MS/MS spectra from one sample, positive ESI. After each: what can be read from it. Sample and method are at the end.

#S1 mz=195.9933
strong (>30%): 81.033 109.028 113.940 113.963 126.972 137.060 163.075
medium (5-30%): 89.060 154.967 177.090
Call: Formula: undetermined. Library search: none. Observed at 4.6 min.

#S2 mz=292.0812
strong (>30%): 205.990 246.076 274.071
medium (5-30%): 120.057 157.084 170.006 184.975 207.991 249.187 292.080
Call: Tentative composition C14H14NO6+. Estimated probability 0.61. Observed at 4.6 min.
Assigned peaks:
  246.076 C13H12NO4+
  274.071 C14H12NO5+
  292.080 C14H14NO6+ precursor

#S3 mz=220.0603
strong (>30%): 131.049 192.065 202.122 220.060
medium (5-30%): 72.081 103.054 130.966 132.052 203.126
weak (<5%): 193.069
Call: Tentative composition C11H10NO4+. Estimated probability 0.65. Observed at 4.5 min.
Assigned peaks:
  103.054 C8H7+
  131.049 C9H7O+
  192.065 C10H10NO3+
  220.060 C11H10NO4+ precursor

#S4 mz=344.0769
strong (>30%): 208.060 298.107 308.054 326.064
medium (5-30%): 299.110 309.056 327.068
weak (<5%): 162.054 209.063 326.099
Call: Ion C17H14NO7+, likely [M+H]+ of C17H13NO7; structure open. Estimated probability 0.88. Observed at 4.6 min.
Assigned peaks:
  162.054 C9H8NO2+
  208.060 C10H10NO4+
  308.054 C17H10NO5+
  326.064 C17H12NO6+

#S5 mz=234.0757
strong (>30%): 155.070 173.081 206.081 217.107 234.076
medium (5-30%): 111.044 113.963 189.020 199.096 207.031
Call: Ion C12H12NO4+, likely [M+H]+ of C12H11NO4; structure open. Observed at 4.3 min.

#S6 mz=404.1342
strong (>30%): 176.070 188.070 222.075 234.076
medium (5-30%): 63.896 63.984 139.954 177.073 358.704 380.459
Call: Tentative composition C20H22NO8+. Another ion of the same compound would help confirm this. Estimated probability 0.72. Observed at 5.0 min.
Assigned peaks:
  176.070 C10H10NO2+
  188.070 C11H10NO2+
  222.075 C11H12NO4+
  234.076 C12H12NO4+

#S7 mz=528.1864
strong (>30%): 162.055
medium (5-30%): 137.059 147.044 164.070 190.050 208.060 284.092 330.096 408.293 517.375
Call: Formula candidates: C27H30NO10+ (80% of fragment height). Under C27H30NO10+: fragment formulas: 330.096 C17H16NO6+, 284.092 C16H14NO4+, 208.060 C10H10NO4+, 190.050 C10H8NO3+, 164.070 C9H10NO2+, 162.055 C9H8NO2+, 147.044 C9H7O2+, 137.059 C8H9O2+. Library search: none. Observed at 4.8 min.

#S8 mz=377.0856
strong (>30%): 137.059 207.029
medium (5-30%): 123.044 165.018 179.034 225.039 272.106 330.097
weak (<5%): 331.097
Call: Fragments with one fitting formula: 123.044 C7H7O2+. Formula candidates: C17H14N4NaO5+ (80% of fragment height). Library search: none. Observed at 4.5 min.

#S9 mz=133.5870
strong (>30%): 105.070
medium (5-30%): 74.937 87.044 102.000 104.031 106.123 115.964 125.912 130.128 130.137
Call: Formula: undetermined. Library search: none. Observed at 4.4 min.

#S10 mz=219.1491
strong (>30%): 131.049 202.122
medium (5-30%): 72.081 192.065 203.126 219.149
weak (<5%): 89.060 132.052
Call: Tentatively Cinnamoyl putrescin, NCCCCNC(=O)C=Cc1ccccc1 (C13H18N2O, [M+H]+). Estimated probability 0.66. Observed at 4.5 min.
Structure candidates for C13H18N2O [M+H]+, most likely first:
  66% Cinnamoyl putrescin, NCCCCNC(=O)C=Cc1ccccc1
  34% something else
Assigned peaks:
  72.081 C4H10N+
  131.049 C9H7O+
  202.122 C13H16NO+
  219.149 C13H19N2O+ precursor

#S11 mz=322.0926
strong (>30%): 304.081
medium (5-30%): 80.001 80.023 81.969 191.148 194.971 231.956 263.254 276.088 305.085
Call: Losses from the precursor: H2O to 304.081, CH2O2 to 276.088. Formula candidates: C13H18ClN3NaO3+ (61% of fragment height). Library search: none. Observed at 3.8 min.

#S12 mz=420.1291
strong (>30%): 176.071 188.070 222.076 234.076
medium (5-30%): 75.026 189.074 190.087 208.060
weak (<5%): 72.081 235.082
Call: Tentative composition C20H22NO9+. Estimated probability 0.51. Observed at 3.8 min.
Assigned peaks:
  72.081 C4H10N+
  176.071 C10H10NO2+
  188.070 C11H10NO2+
  190.087 C11H12NO2+
  208.060 C10H10NO4+
  222.076 C11H12NO4+
  234.076 C12H12NO4+

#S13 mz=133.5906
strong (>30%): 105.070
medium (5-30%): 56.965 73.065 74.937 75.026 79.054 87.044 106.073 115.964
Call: Formula: undetermined. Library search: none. Observed at 4.9 min.

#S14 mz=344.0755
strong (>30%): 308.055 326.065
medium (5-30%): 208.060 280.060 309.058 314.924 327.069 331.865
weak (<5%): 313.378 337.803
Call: Ion C17H14NO7+, likely [M+H]+ of C17H13NO7; structure open. Estimated probability 0.84. Observed at 4.1 min.
Assigned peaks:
  208.060 C10H10NO4+
  280.060 C16H10NO4+
  308.055 C17H10NO5+
  326.065 C17H12NO6+

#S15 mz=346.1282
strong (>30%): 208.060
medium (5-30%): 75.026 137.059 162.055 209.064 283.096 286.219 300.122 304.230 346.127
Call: [M+H]+ of C18H19NO6; a weak lead is COc1ccc(CC2NC(C(=O)O)Cc3cc(O)c(O)cc32)cc1O or something close to it. Estimated probability 0.50. Observed at 4.9 min.
Structure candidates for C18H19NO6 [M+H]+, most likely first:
  22% COc1ccc(CC2NC(C(=O)O)Cc3cc(O)c(O)cc32)cc1O
  9% COc1cc(CC2NC(C(=O)O)Cc3cc(O)c(O)cc32)ccc1O
  4% COc1ccc(CC2(C(=O)O)NCCc3cc(O)c(O)cc32)cc1O
  65% something else
Assigned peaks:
  137.059 C8H9O2+
  162.055 C9H8NO2+
  208.060 C10H10NO4+
  283.096 C17H15O4+
  300.122 C17H18NO4+
  346.127 C18H20NO6+ precursor

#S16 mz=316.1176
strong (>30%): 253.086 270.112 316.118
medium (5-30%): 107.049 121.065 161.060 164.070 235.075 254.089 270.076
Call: [M+H]+ of C17H17NO5; a weak lead is O=C(O)C1Cc2cc(O)c(O)cc2C(Cc2ccc(O)cc2)N1 or something close to it. Class: Isoquinolines and derivatives. Estimated probability 0.51. Observed at 4.4 min.
Structure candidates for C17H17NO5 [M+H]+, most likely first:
  24% O=C(O)C1Cc2cc(O)c(O)cc2C(Cc2ccc(O)cc2)N1
  4% O=C(O)C1(Cc2ccc(O)cc2)NCCc2cc(O)c(O)cc21 (in silico)
  72% something else
Assigned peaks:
  107.049 C7H7O+
  121.065 C8H9O+
  161.060 C10H9O2+
  164.070 C9H10NO2+
  235.075 C16H11O2+
  253.086 C16H13O3+
  270.076 C15H12NO4+
  270.112 C16H16NO3+
  316.118 C17H18NO5+ precursor

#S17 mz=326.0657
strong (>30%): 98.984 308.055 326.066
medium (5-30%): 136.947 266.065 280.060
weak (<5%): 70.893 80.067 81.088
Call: Tentative composition C17H12NO6+. Observed at 4.3 min.

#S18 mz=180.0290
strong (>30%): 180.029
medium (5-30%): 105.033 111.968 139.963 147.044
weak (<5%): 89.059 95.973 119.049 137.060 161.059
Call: Formula: undetermined. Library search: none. Observed at 4.3 min.

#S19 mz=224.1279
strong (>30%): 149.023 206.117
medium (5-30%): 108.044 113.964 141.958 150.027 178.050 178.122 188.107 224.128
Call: Tentative composition C12H18NO3+. Much of the strong signal is not assigned to this ion. Observed at 4.1 min.

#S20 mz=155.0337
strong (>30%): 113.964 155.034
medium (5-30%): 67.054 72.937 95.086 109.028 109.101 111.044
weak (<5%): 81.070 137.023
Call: Ion formula C7H7O4+; adduct and structure open. Observed at 4.6 min.

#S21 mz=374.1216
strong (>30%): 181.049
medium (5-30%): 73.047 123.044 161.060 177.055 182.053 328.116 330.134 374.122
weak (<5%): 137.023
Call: Ion C19H20NO7+, likely [M+H]+ of C19H19NO7; structure open. Estimated probability 0.86. Observed at 4.1 min.
Assigned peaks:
  123.044 C7H7O2+
  137.023 C7H5O3+
  161.060 C10H9O2+
  177.055 C10H9O3+
  181.049 C9H9O4+
  328.116 C18H18NO5+
  330.134 C18H20NO5+
  374.122 C19H20NO7+ precursor

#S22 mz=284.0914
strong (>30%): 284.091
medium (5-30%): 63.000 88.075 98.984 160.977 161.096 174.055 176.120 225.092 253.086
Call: Ion C16H14NO4+, likely [M+H]+ of C16H13NO4; structure open. Observed at 3.9 min.

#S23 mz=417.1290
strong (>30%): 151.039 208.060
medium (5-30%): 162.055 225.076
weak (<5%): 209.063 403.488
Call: Ion C20H21N2O8+, likely [M+H]+ of C20H20N2O8; structure open. Estimated probability 0.70. Observed at 4.8 min.
Assigned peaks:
  151.039 C8H7O3+
  162.055 C9H8NO2+
  208.060 C10H10NO4+
  225.076 C11H13O5+

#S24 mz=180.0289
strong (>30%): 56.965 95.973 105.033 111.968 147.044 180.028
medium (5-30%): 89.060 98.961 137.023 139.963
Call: Losses from the precursor: HNCO to 137.023. Formula: undetermined. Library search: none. Observed at 4.8 min.

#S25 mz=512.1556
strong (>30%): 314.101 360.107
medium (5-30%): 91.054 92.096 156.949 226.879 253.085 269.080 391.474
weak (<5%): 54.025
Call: Formula candidates: C26H26NO10+ (68% of fragment height). Under C26H26NO10+: assigned ions: 360.107 C18H18NO7+, 314.101 C17H16NO5+, 269.080 C16H13O4+, 253.085 C16H13O3+, 91.054 C7H7+. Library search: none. Observed at 4.0 min.

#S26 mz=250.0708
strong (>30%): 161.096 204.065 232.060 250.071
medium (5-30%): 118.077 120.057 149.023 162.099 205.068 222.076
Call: Ion C12H12NO5+, likely [M+H]+ of C12H11NO5; structure open. Estimated probability 0.87. Observed at 4.6 min.
Assigned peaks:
  118.077 C9H10+•
  120.057 C8H8O+•
  149.023 C8H5O3+
  204.065 C11H10NO3+
  222.076 C11H12NO4+
  232.060 C12H10NO4+
  250.071 C12H12NO5+ precursor

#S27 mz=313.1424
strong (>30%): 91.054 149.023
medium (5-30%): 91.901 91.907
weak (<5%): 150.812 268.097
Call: [M+H]+ of C19H20O4; probably Benzyl butyl phthalate, CCCCOC(=O)c1ccccc1C(=O)OCc1ccccc1 or a near isomer. Class: Benzene and substituted derivatives. Estimated probability 0.85. Observed at 4.4 min.
Structure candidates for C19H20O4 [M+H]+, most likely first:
  27% Benzyl butyl phthalate, CCCCOC(=O)c1ccccc1C(=O)OCc1ccccc1
  3% 1-O-benzyl 2-O-(2-methylpropyl) benzene-1,2-dicarboxylate, CC(C)COC(=O)c1ccccc1C(=O)OCc1ccccc1
  70% something else
Assigned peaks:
  91.054 C7H7+
  149.023 C8H5O3+

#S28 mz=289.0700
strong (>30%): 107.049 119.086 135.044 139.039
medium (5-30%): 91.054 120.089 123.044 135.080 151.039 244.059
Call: Ion C15H13O6+, likely [M+H]+ of C15H12O6; structure open. Observed at 5.0 min.

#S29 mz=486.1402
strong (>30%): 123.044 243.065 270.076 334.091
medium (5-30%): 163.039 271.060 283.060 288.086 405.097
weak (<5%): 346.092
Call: Ion C24H24NO10+, likely [M+H]+ of C24H23NO10; structure open. Estimated probability 0.86. Observed at 3.8 min.
Assigned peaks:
  123.044 C7H7O2+
  163.039 C9H7O3+
  243.065 C14H11O4+
  270.076 C15H12NO4+
  271.060 C15H11O5+
  283.060 C16H11O5+
  288.086 C15H14NO5+
  334.091 C16H16NO7+
  346.092 C17H16NO7+
  405.097 C23H17O7+

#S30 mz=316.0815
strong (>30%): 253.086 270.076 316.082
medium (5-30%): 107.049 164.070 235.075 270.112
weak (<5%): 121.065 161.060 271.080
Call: Tentative composition C16H14NO6+. Observed at 3.9 min.

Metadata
The study covers: Aspergillaceae sp., Meruliaceae sp.
Mass spectrometer: Q Exactive Plus
Sample: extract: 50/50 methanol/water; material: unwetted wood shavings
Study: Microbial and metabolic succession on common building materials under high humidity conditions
